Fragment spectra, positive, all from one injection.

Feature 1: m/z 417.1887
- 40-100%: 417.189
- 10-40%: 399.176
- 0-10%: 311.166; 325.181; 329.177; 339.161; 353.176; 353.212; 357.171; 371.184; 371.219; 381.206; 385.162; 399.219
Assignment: Ion formula probably C23H29O7+. This scan alone may not settle the call. Elutes at 7.3 min.

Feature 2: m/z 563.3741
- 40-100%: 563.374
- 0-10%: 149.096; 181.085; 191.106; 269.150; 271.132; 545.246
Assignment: Ion formula probably C27H56NaO10+. This ion alone may not settle the call. Elutes at 7.5 min.
Peak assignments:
- 149.096 = C10H13O+
- 181.085 = C10H13O3+
- 191.106 = C12H15O2+
- 563.374 = precursor

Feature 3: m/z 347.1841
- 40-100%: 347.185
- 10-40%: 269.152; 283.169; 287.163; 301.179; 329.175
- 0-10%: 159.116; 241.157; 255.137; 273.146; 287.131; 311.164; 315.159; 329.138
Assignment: Ion C20H27O5+, likely [M+H]+ of C20H26O5; structure open. Elutes at 7.6 min.
Peak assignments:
- 159.116 = C12H15+ loss of C8H12O5
- 241.157 = C17H21O+ loss of C3H6O4
- 255.137 = C17H19O2+ loss of C3H8O3
- 269.152 = C18H21O2+ loss of C2H6O3
- 273.146 = C17H21O3+ loss of C3H6O2
- 283.169 = C19H23O2+ loss of CH2O2 + H2O
- 287.163 = C18H23O3+ loss of C2H4O2
- 347.185 = precursor

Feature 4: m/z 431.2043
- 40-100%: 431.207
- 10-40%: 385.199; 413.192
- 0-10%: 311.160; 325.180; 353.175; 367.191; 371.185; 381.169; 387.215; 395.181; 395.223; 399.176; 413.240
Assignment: Neutral losses: H2O to 413.192, 2 H2O to 395.181, CO2 to 387.215, CH2O2 to 385.199. Formula candidates: C23H28N4NaO3+ (50% of fragment height). Elutes at 7.8 min.

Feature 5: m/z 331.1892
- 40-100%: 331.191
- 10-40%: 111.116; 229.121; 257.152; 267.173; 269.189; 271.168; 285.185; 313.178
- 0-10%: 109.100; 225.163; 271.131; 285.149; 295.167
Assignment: Neutral losses: H2O to 313.178, 2 H2O to 295.167, C2H4O2 to 271.168, CH2O2 + H2O to 267.173. Low-mass fragments fit 111.116 C8H15+, 109.100 C8H13+. Elutes at 7.9 min.

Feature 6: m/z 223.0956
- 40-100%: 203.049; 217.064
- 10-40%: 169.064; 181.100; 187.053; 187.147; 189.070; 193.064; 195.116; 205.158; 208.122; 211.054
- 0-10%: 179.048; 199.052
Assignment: Composition C12H15O4+; not identified further. This scan alone may not settle the call. Elutes at 7.9 min.

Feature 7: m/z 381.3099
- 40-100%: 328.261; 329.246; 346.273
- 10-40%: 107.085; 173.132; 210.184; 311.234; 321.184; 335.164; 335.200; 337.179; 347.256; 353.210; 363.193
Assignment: Ion formula probably C22H41N2O3+. Elutes at 8.2 min.

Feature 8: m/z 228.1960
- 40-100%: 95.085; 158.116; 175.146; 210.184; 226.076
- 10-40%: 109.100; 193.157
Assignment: Ion C13H26NO2+, likely [M+H]+ of C13H25NO2; structure open. Elutes at 8.4 min.
Peak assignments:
- 95.085 = C7H11+ loss of C6H15NO2
- 109.100 = C8H13+ loss of C5H13NO2
- 158.116 = C8H16NO2+ loss of C5H10
- 175.146 = C13H19+ loss of 2 H2O + NH3
- 193.157 = C13H21O+ loss of H2O + NH3
- 210.184 = C13H24NO+ loss of H2O
Structure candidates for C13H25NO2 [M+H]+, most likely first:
- 13-aminotridec-8-enoic acid, NCCCCC=CCCCCCCC(=O)O, p=36%
- none of these, p=64%

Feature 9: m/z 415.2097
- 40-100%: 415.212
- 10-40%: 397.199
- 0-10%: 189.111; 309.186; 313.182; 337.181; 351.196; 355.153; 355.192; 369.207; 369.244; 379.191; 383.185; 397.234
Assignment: Composition C24H31O6+; not identified further. Elutes at 8.4 min.

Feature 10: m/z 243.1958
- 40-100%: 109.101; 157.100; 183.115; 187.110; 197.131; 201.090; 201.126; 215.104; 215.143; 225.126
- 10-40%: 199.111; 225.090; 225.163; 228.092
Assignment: Low-mass fragments fit 109.101 C8H13+. Elutes at 8.7 min.

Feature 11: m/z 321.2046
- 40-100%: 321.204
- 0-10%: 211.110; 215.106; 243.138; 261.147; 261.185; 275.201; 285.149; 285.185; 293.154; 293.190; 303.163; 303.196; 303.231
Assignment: Ion formula probably C19H29O4+. Elutes at 8.8 min.

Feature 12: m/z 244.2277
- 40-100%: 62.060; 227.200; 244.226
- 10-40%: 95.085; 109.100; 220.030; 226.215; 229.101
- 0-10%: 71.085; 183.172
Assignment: Neutral losses: NH3 to 227.200. Low-mass fragments fit 71.085 C5H11+, 62.060 C2H8NO+. Elutes at 8.8 min.

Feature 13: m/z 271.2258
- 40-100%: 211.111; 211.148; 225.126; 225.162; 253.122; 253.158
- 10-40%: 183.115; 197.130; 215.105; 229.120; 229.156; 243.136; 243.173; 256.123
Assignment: Ion formula probably C16H31O3+. This spectrum alone may not be enough to confirm it. Elutes at 9.4 min.

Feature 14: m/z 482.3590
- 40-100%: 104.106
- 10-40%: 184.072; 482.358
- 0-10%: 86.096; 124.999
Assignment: Probably LPC O-16:0, C24H52NO6P, as [M+H]+. Elutes at 9.5 min.
Peak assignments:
- 86.096 = C5H12N+
- 104.106 = C5H14NO+
- 184.072 = C5H15NO4P+
- 482.358 = precursor

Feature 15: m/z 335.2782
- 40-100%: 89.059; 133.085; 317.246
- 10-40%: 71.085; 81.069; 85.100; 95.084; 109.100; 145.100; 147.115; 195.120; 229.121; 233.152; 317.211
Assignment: Ion C18H39O5+, likely [M+H]+ of C18H38O5; structure open. Elutes at 9.5 min.

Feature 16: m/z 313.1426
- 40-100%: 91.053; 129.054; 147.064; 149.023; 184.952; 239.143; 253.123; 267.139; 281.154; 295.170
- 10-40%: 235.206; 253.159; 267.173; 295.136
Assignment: Ion C19H21O4+, likely [M+H]+ of C19H20O4; structure open. Elutes at 9.8 min.

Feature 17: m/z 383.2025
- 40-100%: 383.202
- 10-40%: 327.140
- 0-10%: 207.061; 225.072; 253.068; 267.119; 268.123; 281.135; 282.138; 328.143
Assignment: [M+Na]+ of C18H32O7, probably Tributyl citrate, CCCCOC(=O)CC(O)(CC(=O)OCCCC)C(=O)OCCCC. Class: Carboxylic acids and derivatives. Elutes at 9.8 min.
Peak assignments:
- 207.061 = C9H12NaO4+ loss of C9H20O3
- 267.119 = C12H20NaO5+ loss of C6H12O2
- 281.135 = C13H22NaO5+ loss of C5H10O2
- 327.140 = C14H24NaO7+ loss of C4H8
- 383.202 = precursor
Structure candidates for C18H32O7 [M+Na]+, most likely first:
- Tributyl citrate, CCCCOC(=O)CC(O)(CC(=O)OCCCC)C(=O)OCCCC, p=86%
- tris(2-methylpropyl) 2-hydroxypropane-1,2,3-tricarboxylate, CC(C)COC(=O)CC(O)(CC(=O)OCC(C)C)C(=O)OCC(C)C, p=6%
- none of these, p=8%

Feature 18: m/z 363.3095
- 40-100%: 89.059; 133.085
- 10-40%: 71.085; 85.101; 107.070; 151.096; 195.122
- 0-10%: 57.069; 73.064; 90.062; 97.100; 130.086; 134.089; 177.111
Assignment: [M+H]+ of C20H42O5; a weak lead is 3,6,9,12-Tetraoxatetracosan-1-ol, CCCCCCCCCCCCOCCOCCOCCOCCO or something close to it. Class: Organooxygen compounds. Elutes at 10.3 min.
Peak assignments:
- 57.069 = C4H9+
- 71.085 = C5H11+
- 85.101 = C6H13+
- 107.070 = C4H11O3+
- 151.096 = C6H15O4+
- 195.122 = C8H19O5+ loss of C12H24
Structure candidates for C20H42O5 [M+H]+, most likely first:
- 3,6,9,12-Tetraoxatetracosan-1-ol, CCCCCCCCCCCCOCCOCCOCCOCCO, p=65%
- none of these, p=35%

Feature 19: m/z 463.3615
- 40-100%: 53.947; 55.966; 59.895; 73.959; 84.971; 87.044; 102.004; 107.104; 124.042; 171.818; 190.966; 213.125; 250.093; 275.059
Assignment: Ion formula probably C25H51O7+. This scan alone may not settle the call. Elutes at 10.7 min.

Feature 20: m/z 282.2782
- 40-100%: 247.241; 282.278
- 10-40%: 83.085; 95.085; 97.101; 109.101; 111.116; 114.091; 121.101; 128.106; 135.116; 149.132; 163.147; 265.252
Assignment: Tentatively the lipid FA 18:1 amide (C18H35NO, [M+H]+). Elutes at 10.7 min.
Peak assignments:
- 83.085 = C6H11+ loss of C12H25NO
- 95.085 = C7H11+ loss of C11H25NO
- 97.101 = C7H13+ loss of C11H23NO
- 109.101 = C8H13+ loss of C10H23NO
- 111.116 = C8H15+ loss of C10H21NO
- 114.091 = C6H12NO+ loss of C12H24
- 121.101 = C9H13+ loss of C9H23NO
- 128.106 = C7H14NO+ loss of C11H22
- 135.116 = C10H15+ loss of C8H21NO
- 149.132 = C11H17+ loss of C7H19NO
- 247.241 = C18H31+ loss of H2O + NH3
- 265.252 = C18H33O+ loss of NH3
- 282.278 = precursor

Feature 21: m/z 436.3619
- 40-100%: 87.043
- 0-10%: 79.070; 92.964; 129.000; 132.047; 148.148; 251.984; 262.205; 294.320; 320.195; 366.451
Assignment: Ion C23H50NO6+, likely [M+NH4]+ of C23H46O6; structure open. This scan alone may not settle the call. Elutes at 10.7 min.
Peak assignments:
- 87.043 = C4H7O2+
Structure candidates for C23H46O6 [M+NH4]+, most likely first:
- 2-[2-[2-(2-tridecoxyethoxy)ethoxy]ethoxy]ethyl acetate, CCCCCCCCCCCCCOCCOCCOCCOCCOC(C)=O, p=42%
- none of these, p=58%

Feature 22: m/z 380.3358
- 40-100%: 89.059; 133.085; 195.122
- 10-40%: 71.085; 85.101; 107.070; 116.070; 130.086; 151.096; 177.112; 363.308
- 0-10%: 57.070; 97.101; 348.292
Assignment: Likely 3,6,9,12-Tetraoxatetracosan-1-ol, CCCCCCCCCCCCOCCOCCOCCOCCO or a close isomer (C20H42O5, [M+NH4]+). Class: Organooxygen compounds. Elutes at 11.0 min.
Peak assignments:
- 57.070 = C4H9+
- 71.085 = C5H11+
- 85.101 = C6H13+
- 97.101 = C7H13+
- 107.070 = C4H11O3+
- 151.096 = C6H15O4+
- 195.122 = C8H19O5+ loss of C12H27N
- 363.308 = C20H43O5+ loss of NH3
Structure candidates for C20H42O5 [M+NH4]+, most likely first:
- 3,6,9,12-Tetraoxatetracosan-1-ol, CCCCCCCCCCCCOCCOCCOCCOCCO, p=79%
- 2-[2-[2-[2-(5-methylundecoxy)ethoxy]ethoxy]ethoxy]ethanol, CCCCCCC(C)CCCCOCCOCCOCCOCCO, p=5%
- none of these, p=16%

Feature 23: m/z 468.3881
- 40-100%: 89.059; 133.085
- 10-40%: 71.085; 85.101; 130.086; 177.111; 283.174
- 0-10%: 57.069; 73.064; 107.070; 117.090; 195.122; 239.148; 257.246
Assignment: Ion C24H54NO7+, likely [M+NH4]+ of C24H50O7; structure open. Class: Organooxygen compounds. Elutes at 11.1 min.
Peak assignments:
- 57.069 = C4H9+
- 71.085 = C5H11+
- 73.064 = C4H9O+
- 85.101 = C6H13+
- 107.070 = C4H11O3+
- 117.090 = C6H13O2+
- 195.122 = C8H19O5+
- 239.148 = C10H23O6+
- 257.246 = C16H33O2+
- 283.174 = C12H27O7+ loss of C12H27N
Structure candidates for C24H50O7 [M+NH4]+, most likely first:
- Hexaethylene glycol monododecyl ether, CCCCCCCCCCCCOCCOCCOCCOCCOCCOCCO, p=20%
- CCCCCCCCCCC(C)OCCOCCOCCOCCOCCOCCO (in silico), p=5%
- none of these, p=75%

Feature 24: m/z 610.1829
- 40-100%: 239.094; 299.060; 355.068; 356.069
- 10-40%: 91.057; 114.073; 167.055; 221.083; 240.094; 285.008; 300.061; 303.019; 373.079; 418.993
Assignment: Reads as siloxane background ion. Elutes at 11.6 min.

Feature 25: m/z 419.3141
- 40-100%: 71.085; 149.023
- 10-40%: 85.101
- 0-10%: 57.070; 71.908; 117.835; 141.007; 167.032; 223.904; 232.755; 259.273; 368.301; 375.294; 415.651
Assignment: Formula candidates: C26H43O4+ (58% of fragment height). Top candidate: [M+H]+ of C26H42O4. If C26H43O4+: main product ions: 167.032 C8H7O4+, 149.023 C8H5O3+, 85.101 C6H13+, 71.085 C5H11+, 57.070 C4H9+. Elutes at 11.9 min.

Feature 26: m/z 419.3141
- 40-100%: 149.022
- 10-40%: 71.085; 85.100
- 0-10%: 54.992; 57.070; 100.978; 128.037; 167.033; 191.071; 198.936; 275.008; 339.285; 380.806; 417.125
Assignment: Formula candidates: C26H43O4+ (58% of fragment height). Top candidate: [M+H]+ of C26H42O4. If C26H43O4+: fragments: 149.022 C8H5O3+, 85.100 C6H13+, 71.085 C5H11+, 57.070 C4H9+. Elutes at 11.9 min.

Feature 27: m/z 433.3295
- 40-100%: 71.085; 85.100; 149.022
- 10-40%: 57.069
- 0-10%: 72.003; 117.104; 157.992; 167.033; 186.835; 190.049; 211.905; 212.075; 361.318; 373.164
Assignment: Ion C27H45O4+, likely [M+H]+ of C27H44O4; structure open. Class: Benzene and substituted derivatives. Elutes at 12.0 min.
Peak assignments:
- 57.069 = C4H9+
- 71.085 = C5H11+
- 85.100 = C6H13+
- 149.022 = C8H5O3+
- 167.033 = C8H7O4+
Structure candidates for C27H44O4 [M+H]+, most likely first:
- CC(C)CCCCCCCOC(=O)c1ccccc1C(=O)OCCCCCCC(C)C, p=14%
- 2-O-decyl 1-O-nonyl benzene-1,2-dicarboxylate, CCCCCCCCCCOC(=O)c1ccccc1C(=O)OCCCCCCCCC, p=9%
- none of these, p=77%

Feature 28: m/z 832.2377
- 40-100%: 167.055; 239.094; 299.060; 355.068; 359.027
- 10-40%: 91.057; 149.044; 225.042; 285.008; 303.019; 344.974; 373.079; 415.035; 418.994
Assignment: Reads as siloxane background ion. Elutes at 12.1 min.

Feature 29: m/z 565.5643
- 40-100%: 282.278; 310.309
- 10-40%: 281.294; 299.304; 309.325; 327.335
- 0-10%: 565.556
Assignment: Likely N-[2-(hexadecanoylamino)ethyl]octadecanamide, CCCCCCCCCCCCCCCCCC(=O)NCCNC(=O)CCCCCCCCCCCCCCC or a close isomer (C36H72N2O2, [M+H]+). Elutes at 12.2 min.
Peak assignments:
- 281.294 = C18H37N2+
- 282.278 = C18H36NO+
- 299.304 = C18H39N2O+
- 309.325 = C20H41N2+
- 310.309 = C20H40NO+
- 327.335 = C20H43N2O+
Structure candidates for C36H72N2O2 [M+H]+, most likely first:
- N-[2-(hexadecanoylamino)ethyl]octadecanamide, CCCCCCCCCCCCCCCCCC(=O)NCCNC(=O)CCCCCCCCCCCCCCC, p=73%
- none of these, p=27%

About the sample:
Source given for the study: environmental samples
Instrument: Q Exactive
Setting: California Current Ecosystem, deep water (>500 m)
Material: deep seawater dissolved organic matter
Project: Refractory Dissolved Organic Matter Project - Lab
Keywords: dissolved organic matter
